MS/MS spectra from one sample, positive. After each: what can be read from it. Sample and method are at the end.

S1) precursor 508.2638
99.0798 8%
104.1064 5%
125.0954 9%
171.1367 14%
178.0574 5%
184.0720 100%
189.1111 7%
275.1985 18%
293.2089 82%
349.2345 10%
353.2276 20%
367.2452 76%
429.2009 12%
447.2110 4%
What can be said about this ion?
By mass alone: 104.1064 C5H14NO+. Formula candidates: C25H38N3O8+, score 0.18. RT = 53 s Energy setting: 27.

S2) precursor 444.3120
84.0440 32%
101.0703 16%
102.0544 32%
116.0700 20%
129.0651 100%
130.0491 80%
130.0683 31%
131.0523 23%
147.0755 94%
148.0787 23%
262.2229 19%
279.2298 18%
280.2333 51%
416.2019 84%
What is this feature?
Tentative composition C23H43N2O6+. The selected precursor is its M+1 isotope peak. (p = 0.67) The spectrum may be mixed. RT = 53 s Energy setting: 27.

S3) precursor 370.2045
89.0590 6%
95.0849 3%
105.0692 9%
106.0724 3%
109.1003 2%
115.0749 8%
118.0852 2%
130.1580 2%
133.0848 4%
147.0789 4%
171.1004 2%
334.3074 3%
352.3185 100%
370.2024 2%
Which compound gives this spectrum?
By mass alone: 115.0749 C6H11O2+, 105.0692 C8H9+, 89.0590 C4H9O2+. RT = 53 s Energy setting: 27.

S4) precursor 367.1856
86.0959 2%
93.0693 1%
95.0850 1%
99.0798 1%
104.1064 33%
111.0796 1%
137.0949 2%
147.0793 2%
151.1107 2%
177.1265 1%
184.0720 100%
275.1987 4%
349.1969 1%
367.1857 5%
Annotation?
By mass alone: 104.1064 C5H14NO+. Often a marker: 104.1064 (choline); isomers are possible. Formula candidates: C18H27N2O6+, score 0.28. RT = 54 s Energy setting: 27.

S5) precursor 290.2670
88.0753 9% "C4H10NO+"
102.0908 6% "C5H12NO+"
184.2050 1%
228.2307 78% "C14H30NO+ (loss of C2H6O2)"
272.2566 7% "C16H34NO2+ (loss of H2O)"
290.2669 100% "C16H36NO3+ precursor"
Annotation?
Ion C16H36NO3+, likely [M+H]+ of C16H35NO3; structure open. (p = 0.81). RT = 50 s Energy setting: 27.
Possible structures for C16H35NO3 [M+H]+ (probability): N,N-bis(2-hydroxyethyl)dodecan-1-amine oxide, CCCCCCCCCCCC[N+]([O-])(CCO)CCO, p=0.23; 2-[decyl-[2-(2-hydroxyethoxy)ethyl]amino]ethanol, CCCCCCCCCCN(CCO)CCOCCO, p=0.21; 1-[bis(2-hydroxyethyl)amino]dodecan-2-ol, CCCCCCCCCCC(O)CN(CCO)CCO, p=0.05; not listed, p=0.51

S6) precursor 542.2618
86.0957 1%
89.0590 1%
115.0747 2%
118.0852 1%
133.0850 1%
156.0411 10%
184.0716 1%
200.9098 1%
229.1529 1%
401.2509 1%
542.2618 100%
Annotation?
By mass alone: 118.0852 C5H12NO2+, 89.0590 C4H9O2+, 86.0957 C5H12N+. RT = 42 s Energy setting: 27.

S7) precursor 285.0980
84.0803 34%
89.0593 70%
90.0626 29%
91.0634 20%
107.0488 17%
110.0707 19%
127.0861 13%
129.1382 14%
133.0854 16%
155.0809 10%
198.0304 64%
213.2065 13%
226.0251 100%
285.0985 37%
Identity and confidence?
By mass alone: 133.0854 C6H13O3+, 127.0861 C6H11N2O+, 107.0488 C7H7O+, 89.0593 C4H9O2+, 84.0803 C5H10N+. Often a marker: 133.0854 (polyethylene glycol unit), 89.0593 (polyethylene glycol unit), 84.0803 (lysine or pipecolate immonium); isomers are possible. RT = 44 s Energy setting: 27.

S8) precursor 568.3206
86.0960 3%
104.1064 6% "C5H14NO+"
124.9991 1%
184.0721 100% "C5H15NO4P+"
239.0900 1%
480.2323 2%
568.3129 1%
Best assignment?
A weak lead: PC 18:1;O2, C26H50NO10P, [M+H]+. (p = 0.82). RT = 48 s Energy setting: 27.

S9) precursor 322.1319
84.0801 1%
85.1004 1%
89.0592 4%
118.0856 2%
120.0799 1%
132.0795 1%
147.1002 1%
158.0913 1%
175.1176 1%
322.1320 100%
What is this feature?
By mass alone: 158.0913 C6H12N3O2+, 132.0795 C9H10N+, 120.0799 C8H10N+, 118.0856 C5H12NO2+, 89.0592 C4H9O2+, 85.1004 C6H13+, 84.0801 C5H10N+. Often a marker: 120.0799 (phenylalanine immonium), 89.0592 (polyethylene glycol unit), 84.0801 (lysine or pipecolate immonium); isomers are possible. RT = 40 s Energy setting: 27.

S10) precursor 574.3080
86.0960 14% "C5H12N+"
89.0592 4% "C4H9O2+"
104.1064 17% "C5H14NO+"
133.0850 6% "C6H13O3+"
143.1057 7% "C8H15O2+"
146.9808 7% "C2H5NaO4P+"
162.9547 7%
184.0721 5%
191.1054 39% "C12H15O2+"
222.0276 5%
244.0094 7%
391.2429 100% "C21H36NaO5+"
515.2368 63% "C23H41NaO9P+ (loss of C3H9N)"
574.3110 9% "C26H50NNaO9P+ precursor"
What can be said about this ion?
A weak lead: LPC 18:2;O2, C26H50NO9P, [M+Na]+. (p = 0.63). RT = 53 s Energy setting: 27.

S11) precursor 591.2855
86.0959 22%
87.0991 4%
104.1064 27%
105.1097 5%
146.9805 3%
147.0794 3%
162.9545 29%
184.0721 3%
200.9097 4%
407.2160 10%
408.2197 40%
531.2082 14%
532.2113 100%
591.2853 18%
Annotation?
Precursor loses C3H9N to 532.2113. By mass alone: 104.1064 C5H14NO+, 86.0959 C5H12N+. Often a marker: 104.1064 (choline); isomers are possible. RT = 51 s Energy setting: 27.

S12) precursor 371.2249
84.0801 2%
87.0436 4% "C4H7O2+"
89.0592 100% "C4H9O2+ (piece *CCOCCO)"
107.0694 1%
111.0433 1%
113.1067 1%
116.0697 2%
118.0855 39%
131.0695 1%
133.0851 53% "C6H13O3+ (piece *CCOCCOCCO)"
177.1111 6% "C8H17O4+ (piece *CCOCCOCCOCCO)"
195.1115 6%
237.1331 1%
254.1593 69%
What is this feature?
[M+H]+ of C16H34O9, probably Octaethylene glycol, OCCOCCOCCOCCOCCOCCOCCOCCO. (p = 0.86). RT = 40 s Energy setting: 27.
Possible structures for C16H34O9 [M+H]+ (probability): Octaethylene glycol, OCCOCCOCCOCCOCCOCCOCCOCCO, p=0.86; not listed, p=0.14

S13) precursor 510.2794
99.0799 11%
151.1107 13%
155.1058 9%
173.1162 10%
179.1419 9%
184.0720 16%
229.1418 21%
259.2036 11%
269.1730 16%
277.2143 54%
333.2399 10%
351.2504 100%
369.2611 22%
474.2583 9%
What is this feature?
Formula candidates: C23H45NO9P+, score 0.22; C27H45NO4PS+, score 0.11. RT = 49 s Energy setting: 27.

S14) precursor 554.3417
86.0960 2%
104.1064 7% "C5H14NO+"
184.0721 100% "C5H15NO4P+"
185.0755 5%
186.0763 3%
222.0278 2%
371.2168 1%
536.3298 3%
554.3411 5% "C26H53NO9P+ precursor"
Which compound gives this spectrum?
Ion C26H53NO9P+, likely [M+H]+ of C26H52NO9P; structure open. (p = 0.97). RT = 52 s Energy setting: 27.
Possible structures for C26H52NO9P [M+H]+ (probability): CC(=O)OC(COCCCCCCCCCCCCCCCC(=O)O)COP(=O)([O-])OCC[N+](C)(C)C, p=0.09; not listed, p=0.91

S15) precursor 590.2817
86.0960 21% "C5H12N+"
89.0593 2%
104.1064 23% "C5H14NO+"
133.0852 2%
146.9808 2%
162.9546 30% "C2H5KO4P+"
184.0721 2%
200.9101 2%
259.9834 2%
319.1497 1%
407.2164 50%
443.1411 3%
531.2081 100% "C23H41KO9P+ (loss of C3H9N)"
590.2813 16% "C26H50KNO9P+ precursor"
Identity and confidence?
A weak lead: LPC 18:2;O2, C26H50NO9P, [M+K]+. Another ion of the same compound would help confirm this. (p = 0.56). RT = 49 s Energy setting: 27.

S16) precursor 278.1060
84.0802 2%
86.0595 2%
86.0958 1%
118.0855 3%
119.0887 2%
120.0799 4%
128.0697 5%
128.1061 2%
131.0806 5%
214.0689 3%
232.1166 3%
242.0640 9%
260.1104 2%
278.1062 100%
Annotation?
By mass alone: 120.0799 C8H10N+, 118.0855 C5H12NO2+, 86.0958 C5H12N+, 86.0595 C4H8NO+, 84.0802 C5H10N+. Often a marker: 120.0799 (phenylalanine immonium), 86.0958 (leucine or isoleucine immonium), 84.0802 (lysine or pipecolate immonium); isomers are possible. RT = 41 s Energy setting: 27.

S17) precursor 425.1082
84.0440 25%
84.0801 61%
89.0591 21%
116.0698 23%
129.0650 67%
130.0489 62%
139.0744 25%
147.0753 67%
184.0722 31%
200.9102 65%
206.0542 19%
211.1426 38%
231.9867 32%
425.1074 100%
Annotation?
By mass alone: 147.0753 C5H11N2O3+, 130.0489 C5H8NO3+, 129.0650 C5H9N2O2+, 116.0698 C5H10NO2+, 89.0591 C4H9O2+, 84.0801 C5H10N+, 84.0440 C4H6NO+. Often a marker: 89.0591 (polyethylene glycol unit), 84.0801 (lysine or pipecolate immonium), 84.0440 (glutamate or glutamine fragment); isomers are possible. RT = 46 s Energy setting: 27.

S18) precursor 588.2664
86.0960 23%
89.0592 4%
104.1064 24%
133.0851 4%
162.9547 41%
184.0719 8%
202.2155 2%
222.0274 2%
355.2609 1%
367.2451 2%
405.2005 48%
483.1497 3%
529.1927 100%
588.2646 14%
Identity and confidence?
By mass alone: 104.1064 C5H14NO+, 86.0960 C5H12N+. Often a marker: 104.1064 (choline); isomers are possible. RT = 51 s Energy setting: 27.

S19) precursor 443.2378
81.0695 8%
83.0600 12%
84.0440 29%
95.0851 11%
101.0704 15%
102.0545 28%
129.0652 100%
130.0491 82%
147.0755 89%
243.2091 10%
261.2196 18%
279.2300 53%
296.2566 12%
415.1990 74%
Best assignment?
By mass alone: 147.0755 C5H11N2O3+, 130.0491 C5H8NO3+, 129.0652 C5H9N2O2+, 102.0545 C4H8NO2+, 101.0704 C4H9N2O+, 95.0851 C7H11+, 84.0440 C4H6NO+, 83.0600 C4H7N2+, 81.0695 C6H9+. Often a marker: 84.0440 (glutamate or glutamine fragment); isomers are possible. Formula candidates: C21H35N2O8+, score 0.18. The spectrum may be mixed. RT = 53 s Energy setting: 27.

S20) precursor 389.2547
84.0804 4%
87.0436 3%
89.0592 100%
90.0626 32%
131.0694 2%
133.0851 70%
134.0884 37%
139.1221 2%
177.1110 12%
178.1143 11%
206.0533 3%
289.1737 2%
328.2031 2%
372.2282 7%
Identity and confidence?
[M+NH4]+ of C16H34O9; best candidate, uncertain: Octaethylene glycol, OCCOCCOCCOCCOCCOCCOCCOCCO. The selected precursor is its M+1 isotope peak. (p = 0.65). RT = 42 s Energy setting: 27.

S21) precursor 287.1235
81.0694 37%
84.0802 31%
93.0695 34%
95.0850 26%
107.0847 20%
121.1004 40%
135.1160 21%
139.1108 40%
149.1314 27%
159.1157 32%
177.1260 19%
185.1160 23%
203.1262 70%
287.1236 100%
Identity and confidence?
By mass alone: 159.1157 C12H15+, 149.1314 C11H17+, 135.1160 C10H15+, 121.1004 C9H13+, 107.0847 C8H11+, 95.0850 C7H11+, 93.0695 C7H9+, 84.0802 C5H10N+, 81.0694 C6H9+. Often a marker: 84.0802 (lysine or pipecolate immonium); isomers are possible. Formula candidates: C12H19N2O6+, score 0.34. RT = 47 s Energy setting: 27.

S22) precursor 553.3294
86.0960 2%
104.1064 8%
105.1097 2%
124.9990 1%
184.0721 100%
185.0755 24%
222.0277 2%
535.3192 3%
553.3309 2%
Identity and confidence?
A weak lead: LPC 18:2;O2, C26H50NO9P, [M+H]+. The selected precursor is its M+1 isotope peak. (p = 0.68). RT = 49 s Energy setting: 27.

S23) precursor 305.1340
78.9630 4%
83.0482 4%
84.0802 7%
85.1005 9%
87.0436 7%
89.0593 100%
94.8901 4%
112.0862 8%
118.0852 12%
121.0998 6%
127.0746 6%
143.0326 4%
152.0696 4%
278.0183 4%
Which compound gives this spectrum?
Formula candidates: C12H21N2O7+, score 0.83. Top candidate: [M+H]+ of C12H20N2O7. Under C12H21N2O7+: fragments: 152.0696 C8H10NO2+, 143.0326 C6H7O4+, 127.0746 C7H11O2+, 121.0998 C9H13+, 118.0852 C5H12NO2+, 89.0593 C4H9O2+, 87.0436 C4H7O2+, 85.1005 C6H13+, 84.0802 C5H10N+, 83.0482 C5H7O+. RT = 45 s Energy setting: 27.

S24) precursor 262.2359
88.0753 14% "C4H10NO+"
102.0908 11% "C5H12NO+"
156.1738 1%
200.1996 100% "C12H26NO+ (loss of C2H6O2)"
244.2254 7% "C14H30NO2+ (loss of H2O)"
262.2358 87% "C14H32NO3+ precursor"
What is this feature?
[M+H]+ of C14H31NO3; best candidate, uncertain: 2-[2-(2-hydroxyethoxy)ethyl-octylamino]ethanol, CCCCCCCCN(CCO)CCOCCO. (p = 0.70). RT = 45 s Energy setting: 27.
Possible structures for C14H31NO3 [M+H]+ (probability): 2-[2-(2-hydroxyethoxy)ethyl-octylamino]ethanol, CCCCCCCCN(CCO)CCOCCO, p=0.70; not listed, p=0.30

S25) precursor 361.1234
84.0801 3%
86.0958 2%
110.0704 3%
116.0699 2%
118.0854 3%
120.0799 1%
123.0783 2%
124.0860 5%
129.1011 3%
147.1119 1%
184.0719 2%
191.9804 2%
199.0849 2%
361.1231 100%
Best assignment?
By mass alone: 147.1119 C6H15N2O2+, 124.0860 C6H10N3+, 120.0799 C8H10N+, 118.0854 C5H12NO2+, 116.0699 C5H10NO2+, 110.0704 C5H8N3+, 86.0958 C5H12N+, 84.0801 C5H10N+. Often a marker: 120.0799 (phenylalanine immonium), 110.0704 (histidine immonium), 84.0801 (lysine or pipecolate immonium); isomers are possible. RT = 42 s Energy setting: 27.

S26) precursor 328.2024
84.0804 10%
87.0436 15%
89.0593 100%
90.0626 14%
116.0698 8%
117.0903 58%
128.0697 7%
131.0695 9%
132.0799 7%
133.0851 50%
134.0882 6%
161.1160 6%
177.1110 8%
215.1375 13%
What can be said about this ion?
[M+H]+ of C14H30O8; best candidate, uncertain: heptaethylene glycol, OCCOCCOCCOCCOCCOCCOCCO. The selected precursor is its M+1 isotope peak. (p = 0.58) The spectrum may be mixed. RT = 46 s Energy setting: 27.

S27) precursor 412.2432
87.0435 6% "C4H7O2+"
89.0592 22% "C4H9O2+"
95.0848 5% "C7H11+"
113.0589 6% "C6H9O2+"
116.0698 6% "C5H10NO2+"
128.0695 9% "C6H10NO2+"
130.1582 24% "C8H20N+"
131.0692 4% "C6H11O3+"
133.0849 18% "C6H13O3+"
157.0845 6% "C8H13O3+"
164.0776 5%
184.0721 71% "C5H15NO4P+"
207.0130 8%
412.2420 100% "C18H39NO7P+ precursor"
Which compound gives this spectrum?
Tentative composition C18H39NO7P+. A better scan would help confirm this. (p = 0.81). RT = 49 s Energy setting: 27.

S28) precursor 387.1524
123.0433 24% "C7H7O2+"
135.0432 8% "C8H7O2+"
137.0590 8% "C8H9O2+"
150.0540 100% "C8H8NO2+"
151.0618 12% "C8H9NO2+•"
152.0697 60% "C8H10NO2+"
192.0643 74% "C10H10NO3+"
193.0721 53% "C10H11NO3+•"
194.0799 45% "C10H12NO3+"
196.0956 13% "C10H14NO3+"
269.0789 51% "C16H13O4+"
286.1055 10% "C16H16NO4+"
328.1158 49% "C18H18NO5+ (loss of C2H5NO)"
345.1423 5% "C18H21N2O5+ (loss of C2H2O)"
Identity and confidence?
[M+H]+ of C20H22N2O6; a weak lead is N-Acetyldopamine dimer-3, CC(=O)NCCc1ccc2c(c1)OC(NC(C)=O)C(c1ccc(O)c(O)c1)O2 or something close to it. Class: Benzodioxanes. A better scan would help confirm this. (p = 0.51) The spectrum may be mixed. RT = 44 s Energy setting: 27.
Possible structures for C20H22N2O6 [M+H]+ (probability): N-Acetyldopamine dimer-3, CC(=O)NCCc1ccc2c(c1)OC(NC(C)=O)C(c1ccc(O)c(O)c1)O2, p=0.31; N-Acetyldopamine dimer-1, CC(=O)NCCc1ccc2c(c1)OC(c1ccc(O)c(O)c1)C(NC(C)=O)O2, p=0.29; not listed, p=0.40

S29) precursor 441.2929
83.0600 9% "C4H7N2+"
84.0439 23% "C4H6NO+"
101.0704 15% "C4H9N2O+"
102.0543 20% "C4H8NO2+"
121.1005 11% "C9H13+"
127.0857 8% "C6H11N2O+"
129.0650 99% "C5H9N2O2+"
130.0491 100% "C5H8NO3+"
135.1160 10% "C10H15+"
147.0755 84% "C5H11N2O3+"
149.1316 8% "C11H17+"
241.1930 9% "C18H25+"
259.2037 19% "C18H27O+"
277.2143 36% "C18H29O2+"
What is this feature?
Ion C23H41N2O6+, likely [M+H]+ of C23H40N2O6; structure open. A better scan would help confirm this. (p = 0.78). RT = 49 s Energy setting: 27.

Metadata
Organism or sample type: Helicoverpa armigera
Mass spectrometer: Thermo Fusion Tribrid Orbitrap
Material: whole larvae
Method: positive mode
Medium: artificial diet
Treatment: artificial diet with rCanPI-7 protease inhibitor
Time: late response (48 h)
Run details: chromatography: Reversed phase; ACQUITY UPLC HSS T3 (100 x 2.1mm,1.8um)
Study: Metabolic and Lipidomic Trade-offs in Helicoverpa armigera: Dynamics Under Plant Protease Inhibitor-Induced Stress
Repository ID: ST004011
